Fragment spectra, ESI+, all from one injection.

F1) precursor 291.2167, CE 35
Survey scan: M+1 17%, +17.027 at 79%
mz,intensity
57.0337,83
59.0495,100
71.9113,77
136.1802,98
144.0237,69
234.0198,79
Best ion formula, uncertain: C15H31O5+. Much of the strong signal is not assigned to this ion. RT 18.6 min.

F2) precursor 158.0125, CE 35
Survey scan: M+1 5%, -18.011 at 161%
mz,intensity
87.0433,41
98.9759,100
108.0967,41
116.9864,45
Likely calcium adduct ion: CaC4H8NO3+. This scan alone may not settle the call. RT 18.6 min.

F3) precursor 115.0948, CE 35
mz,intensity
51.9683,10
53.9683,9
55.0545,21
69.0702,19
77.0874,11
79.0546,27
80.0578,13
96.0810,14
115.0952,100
[M+H]+ of C6H11NO; best candidate, uncertain: Caprolactam, OC1=NCCCCC1. What was isolated is the M+1 isotope of that ion. The spectrum may be mixed. RT 18.6 min.

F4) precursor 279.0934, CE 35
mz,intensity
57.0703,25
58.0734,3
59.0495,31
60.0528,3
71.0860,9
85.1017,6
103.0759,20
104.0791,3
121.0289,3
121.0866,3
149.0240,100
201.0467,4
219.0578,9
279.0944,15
Best ion formula, uncertain: C18H16OP+. Much of the strong signal is not assigned to this ion. The spectrum may be mixed. RT 18.6 min.

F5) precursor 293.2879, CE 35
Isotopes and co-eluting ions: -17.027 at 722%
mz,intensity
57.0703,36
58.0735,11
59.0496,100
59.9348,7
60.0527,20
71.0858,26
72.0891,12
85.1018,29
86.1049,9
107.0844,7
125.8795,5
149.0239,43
Ion C16H38NO3+, likely [M+NH4]+ of C16H34O3; structure open. What was isolated is the M+1 isotope of that ion. RT 18.6 min.

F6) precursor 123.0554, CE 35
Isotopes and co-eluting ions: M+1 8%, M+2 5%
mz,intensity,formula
80.0499,92,C5H6N+ loss of HNCO
96.0446,28,C5H6NO+ loss of HCN
102.0104,16,
123.0558,100,C6H7N2O+ (precursor)
Tentatively Nicotinamide, NC(=O)c1cccnc1 or a related isomer (C6H6N2O, [M+H]+). Likely class: Pyridines and derivatives. RT 18.6 min.
Possible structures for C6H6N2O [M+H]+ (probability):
  Nicotinamide, NC(=O)c1cccnc1 (0.28)
  Isonicotinamide, NC(=O)c1ccncc1 (0.23)
  none of these (0.49)

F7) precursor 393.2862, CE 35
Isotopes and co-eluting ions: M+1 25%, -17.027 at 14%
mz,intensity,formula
112.8961,17,
176.8759,8,
235.0467,8,
263.2749,7,C19H35+
376.2611,100,C21H34N3O3+ loss of NH3
391.4332,7,
[M+NH4]+ of C21H33N3O3; best candidate, uncertain: CC(C)(C)C(=O)Nc1cc(NC(=O)C(C)(C)C)cc(NC(=O)C(C)(C)C)c1. This scan alone may not settle the call. RT 18.6 min.
Possible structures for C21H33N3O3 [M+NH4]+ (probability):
  CC(C)(C)C(=O)Nc1cc(NC(=O)C(C)(C)C)cc(NC(=O)C(C)(C)C)c1 (0.56)
  none of these (0.44)

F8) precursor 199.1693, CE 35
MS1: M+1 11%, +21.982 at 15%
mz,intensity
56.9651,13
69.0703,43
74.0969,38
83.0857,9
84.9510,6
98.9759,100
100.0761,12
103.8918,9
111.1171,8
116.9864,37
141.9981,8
Best ion formula, uncertain: C12H23O2+. Much of the strong signal is not assigned to this ion. RT 18.6 min.

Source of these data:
Organism: Vibrio cholerae
Acquired on: Thermo Fusion Orbitrap
Sample metadata: material: bacterial cells; strain: N16961 background; method: hilic pos; sample source: Bacterial origin; factor: mutanat
Title: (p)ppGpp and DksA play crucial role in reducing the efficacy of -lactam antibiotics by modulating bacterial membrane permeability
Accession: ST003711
